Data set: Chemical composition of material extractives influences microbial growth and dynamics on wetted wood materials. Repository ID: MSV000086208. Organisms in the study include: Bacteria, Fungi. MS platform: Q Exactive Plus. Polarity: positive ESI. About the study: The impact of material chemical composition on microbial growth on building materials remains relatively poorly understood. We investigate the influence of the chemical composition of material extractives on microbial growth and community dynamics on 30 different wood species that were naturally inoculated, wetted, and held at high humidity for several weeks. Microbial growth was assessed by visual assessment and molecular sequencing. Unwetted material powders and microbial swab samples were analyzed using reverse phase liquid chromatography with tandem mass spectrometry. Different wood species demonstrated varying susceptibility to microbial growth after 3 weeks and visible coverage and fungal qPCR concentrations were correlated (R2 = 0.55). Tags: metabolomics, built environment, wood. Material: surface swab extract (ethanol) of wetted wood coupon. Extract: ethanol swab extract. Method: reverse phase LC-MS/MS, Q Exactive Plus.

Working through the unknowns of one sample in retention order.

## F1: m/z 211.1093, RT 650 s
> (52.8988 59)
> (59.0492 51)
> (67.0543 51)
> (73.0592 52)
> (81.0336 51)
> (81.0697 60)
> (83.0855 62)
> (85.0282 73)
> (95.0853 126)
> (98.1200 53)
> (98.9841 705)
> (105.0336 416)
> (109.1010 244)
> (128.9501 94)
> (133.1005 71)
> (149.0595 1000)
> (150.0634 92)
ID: Tentative composition C8H20O4P+.

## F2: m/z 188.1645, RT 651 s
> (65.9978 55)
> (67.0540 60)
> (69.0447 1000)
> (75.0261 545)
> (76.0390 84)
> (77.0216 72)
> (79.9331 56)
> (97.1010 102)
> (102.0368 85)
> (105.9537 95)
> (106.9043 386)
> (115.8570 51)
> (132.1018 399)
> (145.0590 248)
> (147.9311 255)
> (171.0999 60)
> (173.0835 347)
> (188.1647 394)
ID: Tentative composition C10H22NO2+. Much of the strong signal is not assigned to this ion.

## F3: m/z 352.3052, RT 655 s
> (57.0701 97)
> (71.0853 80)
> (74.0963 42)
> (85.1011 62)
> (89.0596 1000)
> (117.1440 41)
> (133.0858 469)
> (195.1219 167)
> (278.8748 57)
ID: [M+NH4]+ of C18H38O5; a weak lead is 2-[2-[2-(2-decoxyethoxy)ethoxy]ethoxy]ethanol, CCCCCCCCCCOCCOCCOCCOCCO or something close to it. Likely class: Organooxygen compounds.
Structure candidates for C18H38O5 [M+NH4]+, most likely first: 2-[2-[2-(2-decoxyethoxy)ethoxy]ethoxy]ethanol, CCCCCCCCCCOCCOCCOCCOCCO: 0.57 | 2-[2-[2-[2-(8-methylnonoxy)ethoxy]ethoxy]ethoxy]ethanol, CC(C)CCCCCCCOCCOCCOCCOCCO: 0.08 | none of these: 0.35
Fragment ions: 195.1219 C8H19O5+ | 85.1011 C6H13+ | 71.0853 C5H11+ | 57.0701 C4H9+

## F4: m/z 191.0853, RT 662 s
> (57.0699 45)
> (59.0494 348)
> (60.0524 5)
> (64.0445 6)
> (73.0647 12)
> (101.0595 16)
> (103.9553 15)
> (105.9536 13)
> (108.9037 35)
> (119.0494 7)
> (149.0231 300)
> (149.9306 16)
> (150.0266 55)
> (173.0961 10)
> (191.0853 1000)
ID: Tentative composition C15H11+. Possibly formed in the source.

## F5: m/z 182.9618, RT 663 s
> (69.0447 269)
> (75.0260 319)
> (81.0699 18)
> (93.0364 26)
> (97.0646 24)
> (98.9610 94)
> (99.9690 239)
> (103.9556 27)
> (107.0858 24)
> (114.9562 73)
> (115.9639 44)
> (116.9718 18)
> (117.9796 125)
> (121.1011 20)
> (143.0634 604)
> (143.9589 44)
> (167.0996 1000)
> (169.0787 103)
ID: Likely inorganic or metal-containing ion. A better scan would help confirm this.

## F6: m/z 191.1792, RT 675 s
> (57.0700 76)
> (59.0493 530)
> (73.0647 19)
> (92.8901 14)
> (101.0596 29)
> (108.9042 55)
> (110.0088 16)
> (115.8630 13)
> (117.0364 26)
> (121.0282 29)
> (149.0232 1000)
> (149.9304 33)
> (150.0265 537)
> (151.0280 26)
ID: By mass alone: 57.0700 C4H9+. No confident formula. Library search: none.

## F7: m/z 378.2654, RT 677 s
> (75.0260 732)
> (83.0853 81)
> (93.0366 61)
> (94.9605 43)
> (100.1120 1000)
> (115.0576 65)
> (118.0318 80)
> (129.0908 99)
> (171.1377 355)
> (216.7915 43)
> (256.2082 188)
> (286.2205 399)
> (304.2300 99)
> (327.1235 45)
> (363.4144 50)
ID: Tentative composition C20H37NNaO4+. This ion alone may not settle the call.
Fragment ions: 304.2300 C19H30NO2+ (loss of CH7NaO2) | 256.2082 C18H26N+ | 171.1377 C10H19O2+ | 129.0908 C7H13O2+ | 100.1120 C6H14N+ | 83.0853 C6H11+

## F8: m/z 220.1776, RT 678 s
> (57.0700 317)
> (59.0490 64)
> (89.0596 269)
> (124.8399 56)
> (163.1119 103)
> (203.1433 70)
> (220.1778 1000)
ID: Tentative composition C15H23O+. The selected precursor is its M+1 isotope peak.
